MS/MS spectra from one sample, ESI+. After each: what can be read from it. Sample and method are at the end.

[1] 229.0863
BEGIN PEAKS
    (131.053 11)
    (147.042 27)
    (158.074 11)
    (159.046 35)
    (173.093 14)
    (175.039 167) <C10H7O3+ loss of C4H6>
    (176.049 11)
    (185.058 11)
    (187.039 23) <C11H7O3+ loss of C3H6>
    (187.072 12)
    (201.061 24)
    (213.057 43)
    (214.062 23) <C13H10O3+•>
    (229.087 1000) <C14H13O3+ (precursor)>
END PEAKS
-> C14H13O3+; most likely C14H12O3 as [M+H]+. No structure assigned. Likely class: Coumarins and derivatives. A better scan would help confirm this. Estimated probability 0.80. Eluted at 663 s.
Chance of each structure for C14H12O3 [M+H]+: 0.08 Seselin, CC1(C)C=Cc2c(ccc3ccc(=O)oc23)O1; 0.07 angenomalin, C=C(C)C1Cc2c(ccc3ccc(=O)oc23)O1; 0.85 none of these

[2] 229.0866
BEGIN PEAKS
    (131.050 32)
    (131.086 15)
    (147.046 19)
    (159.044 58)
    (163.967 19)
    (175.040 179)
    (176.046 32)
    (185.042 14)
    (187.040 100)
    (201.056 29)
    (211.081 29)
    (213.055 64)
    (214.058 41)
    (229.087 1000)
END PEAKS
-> Composition C14H13O3+; not identified further. A better scan would help confirm this. Eluted at 662 s.

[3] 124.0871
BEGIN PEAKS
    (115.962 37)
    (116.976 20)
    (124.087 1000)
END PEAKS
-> Best ion formula, uncertain: C6H10N3+. Eluted at 642 s.

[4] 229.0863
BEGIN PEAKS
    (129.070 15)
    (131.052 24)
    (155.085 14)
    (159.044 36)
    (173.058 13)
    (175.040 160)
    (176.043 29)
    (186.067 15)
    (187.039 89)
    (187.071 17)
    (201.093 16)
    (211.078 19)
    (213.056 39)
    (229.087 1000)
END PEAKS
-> Composition C14H13O3+; not identified further. A better scan would help confirm this. Eluted at 629 s.

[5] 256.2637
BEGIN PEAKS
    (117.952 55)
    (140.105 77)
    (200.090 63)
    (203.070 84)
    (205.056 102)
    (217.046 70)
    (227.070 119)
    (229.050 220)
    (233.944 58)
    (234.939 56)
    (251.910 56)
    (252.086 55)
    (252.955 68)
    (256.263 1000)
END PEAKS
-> Best ion formula, uncertain: C16H34NO+. A better scan would help confirm this. Eluted at 630 s.

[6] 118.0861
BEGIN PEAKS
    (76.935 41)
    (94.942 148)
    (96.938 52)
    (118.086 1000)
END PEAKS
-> Composition C5H12NO2+; not identified further. A better scan would help confirm this. Eluted at 652 s.

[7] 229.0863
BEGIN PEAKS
    (119.049 21) <C8H7O+>
    (158.075 24)
    (159.044 39) <C10H7O2+ loss of C4H6O>
    (171.043 20)
    (175.039 189) <C10H7O3+ loss of C4H6>
    (176.047 21) <C10H8O3+•>
    (187.040 113)
    (187.076 43) <C12H11O2+ loss of C2H2O>
    (201.051 23)
    (201.088 26)
    (211.074 32)
    (213.054 40) <C13H9O3+ loss of CH4>
    (214.062 31) <C13H10O3+•>
    (229.086 1000) <C14H13O3+ (precursor)>
END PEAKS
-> C14H13O3+; most likely C14H12O3 as [M+H]+. No structure assigned. Likely class: Coumarins and derivatives. A better scan would help confirm this. Estimated probability 0.80. Eluted at 666 s.
Chance of each structure for C14H12O3 [M+H]+: 0.08 Seselin, CC1(C)C=Cc2c(ccc3ccc(=O)oc23)O1; 0.07 angenomalin, C=C(C)C1Cc2c(ccc3ccc(=O)oc23)O1; 0.85 none of these

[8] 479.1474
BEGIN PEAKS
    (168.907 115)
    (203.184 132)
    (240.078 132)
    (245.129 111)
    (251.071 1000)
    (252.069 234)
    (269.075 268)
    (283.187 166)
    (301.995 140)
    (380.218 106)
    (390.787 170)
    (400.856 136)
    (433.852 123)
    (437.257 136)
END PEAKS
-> Best ion formula, uncertain: C28H24NaO6+. Another ion of the same compound would help confirm this. Some main peaks are unassigned, so the spectrum may be mixed. Eluted at 644 s.

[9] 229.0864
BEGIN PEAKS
    (131.048 34) <C9H7O+ loss of C5H6O2>
    (132.049 16)
    (147.042 17)
    (159.043 32) <C10H7O2+ loss of C4H6O>
    (175.038 178) <C10H7O3+ loss of C4H6>
    (187.038 58)
    (188.042 19)
    (188.081 16)
    (201.056 36)
    (208.070 15)
    (211.075 28) <C14H11O2+ loss of H2O>
    (213.056 48)
    (214.061 38) <C13H10O3+•>
    (229.086 1000) <C14H13O3+ (precursor)>
END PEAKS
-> C14H13O3+; most likely C14H12O3 as [M+H]+. No structure assigned. Likely class: Coumarins and derivatives. A better scan would help confirm this. Estimated probability 0.80. Eluted at 632 s.
Chance of each structure for C14H12O3 [M+H]+: 0.08 Seselin, CC1(C)C=Cc2c(ccc3ccc(=O)oc23)O1; 0.07 angenomalin, C=C(C)C1Cc2c(ccc3ccc(=O)oc23)O1; 0.85 none of these

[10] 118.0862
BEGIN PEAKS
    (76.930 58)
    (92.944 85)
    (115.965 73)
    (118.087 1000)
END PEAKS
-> Best ion formula, uncertain: C5H12NO2+. Eluted at 642 s.

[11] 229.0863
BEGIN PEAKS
    (131.050 14) <C9H7O+ loss of C5H6O2>
    (159.045 39)
    (165.067 14)
    (167.036 13)
    (171.046 19)
    (175.040 193) <C10H7O3+ loss of C4H6>
    (185.062 34)
    (187.042 57)
    (187.076 22) <C12H11O2+ loss of C2H2O>
    (201.052 30)
    (211.084 17)
    (213.055 54) <C13H9O3+ loss of CH4>
    (214.060 41)
    (229.086 1000) <C14H13O3+ (precursor)>
END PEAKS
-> C14H13O3+; most likely C14H12O3 as [M+H]+. No structure assigned. Likely class: Coumarins and derivatives. A better scan would help confirm this. Estimated probability 0.80. Eluted at 634 s.
Chance of each structure for C14H12O3 [M+H]+: 0.08 Seselin, CC1(C)C=Cc2c(ccc3ccc(=O)oc23)O1; 0.07 angenomalin, C=C(C)C1Cc2c(ccc3ccc(=O)oc23)O1; 0.85 none of these

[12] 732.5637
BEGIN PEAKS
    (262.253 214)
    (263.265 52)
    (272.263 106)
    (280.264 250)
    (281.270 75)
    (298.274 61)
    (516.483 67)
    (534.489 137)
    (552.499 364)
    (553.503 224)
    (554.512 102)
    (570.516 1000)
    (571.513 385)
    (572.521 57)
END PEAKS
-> Composition C40H78NO10+; not identified further. A better scan would help confirm this. Eluted at 672 s.

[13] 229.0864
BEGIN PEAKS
    (131.050 21) <C9H7O+ loss of C5H6O2>
    (159.045 40)
    (169.071 16)
    (175.039 102) <C10H7O3+ loss of C4H6>
    (176.044 20)
    (187.038 54) <C11H7O3+ loss of C3H6>
    (187.075 16) <C12H11O2+ loss of C2H2O>
    (199.037 12)
    (201.055 34) <C12H9O3+ loss of C2H4>
    (201.089 16)
    (213.056 34)
    (214.061 28)
    (215.067 12)
    (229.086 1000) <C14H13O3+ (precursor)>
END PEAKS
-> C14H13O3+; most likely C14H12O3 as [M+H]+. No structure assigned. Likely class: Coumarins and derivatives. A better scan would help confirm this. Estimated probability 0.80. Eluted at 636 s.
Chance of each structure for C14H12O3 [M+H]+: 0.08 Seselin, CC1(C)C=Cc2c(ccc3ccc(=O)oc23)O1; 0.07 angenomalin, C=C(C)C1Cc2c(ccc3ccc(=O)oc23)O1; 0.85 none of these

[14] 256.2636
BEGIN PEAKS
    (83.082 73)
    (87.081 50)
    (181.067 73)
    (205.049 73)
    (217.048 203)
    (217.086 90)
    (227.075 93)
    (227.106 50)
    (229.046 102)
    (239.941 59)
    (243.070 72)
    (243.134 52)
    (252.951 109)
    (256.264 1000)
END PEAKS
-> Best ion formula, uncertain: C16H34NO+. A better scan would help confirm this. Eluted at 628 s.

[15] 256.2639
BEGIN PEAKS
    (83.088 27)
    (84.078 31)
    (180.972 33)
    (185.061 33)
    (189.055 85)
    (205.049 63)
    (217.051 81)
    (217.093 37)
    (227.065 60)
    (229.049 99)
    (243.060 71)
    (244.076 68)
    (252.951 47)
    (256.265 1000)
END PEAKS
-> Composition C16H34NO+; not identified further. A better scan would help confirm this. Eluted at 635 s.

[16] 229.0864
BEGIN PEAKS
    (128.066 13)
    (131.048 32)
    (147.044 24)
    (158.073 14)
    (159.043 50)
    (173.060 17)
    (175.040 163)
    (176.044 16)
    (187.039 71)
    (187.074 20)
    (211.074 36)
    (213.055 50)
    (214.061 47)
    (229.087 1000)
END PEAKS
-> Composition C14H13O3+; not identified further. A better scan would help confirm this. Eluted at 633 s.

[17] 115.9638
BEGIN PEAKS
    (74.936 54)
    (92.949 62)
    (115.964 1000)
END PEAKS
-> Reads as inorganic or metal-containing ion. A better scan would help confirm this. Estimated probability 0.78. Eluted at 664 s.

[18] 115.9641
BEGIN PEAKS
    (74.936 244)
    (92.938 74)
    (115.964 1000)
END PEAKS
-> Reads as inorganic or metal-containing ion. A better scan would help confirm this. Estimated probability 0.78. Eluted at 658 s.

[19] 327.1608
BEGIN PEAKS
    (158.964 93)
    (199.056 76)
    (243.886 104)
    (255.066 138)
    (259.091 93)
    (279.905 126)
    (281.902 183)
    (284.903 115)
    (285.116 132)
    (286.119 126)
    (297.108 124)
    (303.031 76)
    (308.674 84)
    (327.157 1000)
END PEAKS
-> Best ion formula, uncertain: C20H23O4+. A better scan would help confirm this. Eluted at 658 s.

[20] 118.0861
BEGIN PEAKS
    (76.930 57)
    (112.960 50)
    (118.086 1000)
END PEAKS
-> Best ion formula, uncertain: C5H12NO2+. A better scan would help confirm this. Eluted at 654 s.

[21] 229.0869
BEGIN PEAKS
    (131.050 37)
    (147.044 25) <C9H7O2+ loss of C5H6O>
    (148.053 15)
    (159.047 40)
    (169.061 16)
    (173.094 21)
    (175.039 273) <C10H7O3+ loss of C4H6>
    (185.060 22) <C12H9O2+ loss of C2H4O>
    (187.042 91)
    (187.076 22)
    (201.052 18)
    (213.056 77)
    (214.059 20)
    (229.086 1000) <C14H13O3+ (precursor)>
END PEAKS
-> C14H13O3+; most likely C14H12O3 as [M+H]+. No structure assigned. Likely class: Coumarins and derivatives. A better scan would help confirm this. Estimated probability 0.79. Eluted at 627 s.
Chance of each structure for C14H12O3 [M+H]+: 0.08 Seselin, CC1(C)C=Cc2c(ccc3ccc(=O)oc23)O1; 0.07 angenomalin, C=C(C)C1Cc2c(ccc3ccc(=O)oc23)O1; 0.85 none of these

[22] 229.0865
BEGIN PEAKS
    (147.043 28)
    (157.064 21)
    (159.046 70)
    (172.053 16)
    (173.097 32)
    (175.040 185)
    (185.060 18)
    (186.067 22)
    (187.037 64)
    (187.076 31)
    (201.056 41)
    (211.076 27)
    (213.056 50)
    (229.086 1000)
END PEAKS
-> Composition C14H13O3+; not identified further. A better scan would help confirm this. Eluted at 659 s.

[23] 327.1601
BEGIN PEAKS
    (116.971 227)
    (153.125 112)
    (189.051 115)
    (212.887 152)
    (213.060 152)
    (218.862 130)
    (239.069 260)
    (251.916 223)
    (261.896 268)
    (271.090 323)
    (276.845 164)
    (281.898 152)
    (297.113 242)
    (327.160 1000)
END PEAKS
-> Best ion formula, uncertain: C20H23O4+. A better scan would help confirm this. Some main peaks are unassigned, so the spectrum may be mixed. Eluted at 657 s.

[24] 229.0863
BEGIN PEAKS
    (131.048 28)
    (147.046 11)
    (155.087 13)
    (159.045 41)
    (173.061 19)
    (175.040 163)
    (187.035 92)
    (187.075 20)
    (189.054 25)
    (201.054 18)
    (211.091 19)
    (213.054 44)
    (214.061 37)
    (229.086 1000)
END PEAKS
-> Composition C14H13O3+; not identified further. A better scan would help confirm this. Eluted at 628 s.

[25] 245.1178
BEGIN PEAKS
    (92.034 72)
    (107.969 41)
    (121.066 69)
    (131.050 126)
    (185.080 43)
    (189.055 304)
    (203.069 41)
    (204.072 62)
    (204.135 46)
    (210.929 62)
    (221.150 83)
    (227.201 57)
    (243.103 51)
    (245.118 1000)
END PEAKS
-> [M+H]+ of C15H16O3; a weak lead is Osthole, COc1ccc2ccc(=O)oc2c1CC=C(C)C or something close to it. Eluted at 675 s.

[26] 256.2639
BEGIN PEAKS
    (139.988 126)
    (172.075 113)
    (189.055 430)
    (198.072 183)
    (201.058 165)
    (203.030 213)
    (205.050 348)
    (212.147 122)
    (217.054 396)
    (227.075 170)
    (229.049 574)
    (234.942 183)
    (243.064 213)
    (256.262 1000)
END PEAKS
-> Best ion formula, uncertain: C16H34NO+. Some main peaks are unassigned, so the spectrum may be mixed. Eluted at 627 s.

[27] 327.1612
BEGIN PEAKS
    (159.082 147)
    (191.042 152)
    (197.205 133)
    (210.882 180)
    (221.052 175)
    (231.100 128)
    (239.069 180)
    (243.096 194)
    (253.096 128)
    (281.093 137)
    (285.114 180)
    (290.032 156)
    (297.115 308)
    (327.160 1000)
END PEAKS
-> Best ion formula, uncertain: C20H23O4+. A better scan would help confirm this. Some main peaks are unassigned, so the spectrum may be mixed. Eluted at 626 s.

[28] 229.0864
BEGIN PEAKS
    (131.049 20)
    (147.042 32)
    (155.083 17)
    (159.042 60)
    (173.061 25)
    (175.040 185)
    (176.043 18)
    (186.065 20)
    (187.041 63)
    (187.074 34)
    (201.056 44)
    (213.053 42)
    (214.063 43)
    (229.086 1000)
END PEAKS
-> Composition C14H13O3+; not identified further. A better scan would help confirm this. Eluted at 640 s.

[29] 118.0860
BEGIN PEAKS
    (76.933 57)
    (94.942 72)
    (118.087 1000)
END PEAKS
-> Best ion formula, uncertain: C5H12NO2+. Eluted at 651 s.

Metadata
Source: Citrus sinensis
Mass spectrometer: maXis 4G
Preparation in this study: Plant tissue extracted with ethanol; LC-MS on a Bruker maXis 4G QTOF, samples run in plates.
Hlb disease rating: 2
Material: Roots
Strain: Parson Brown
Genotype: rootstock: Sour Orange
Health: Survivor
Study: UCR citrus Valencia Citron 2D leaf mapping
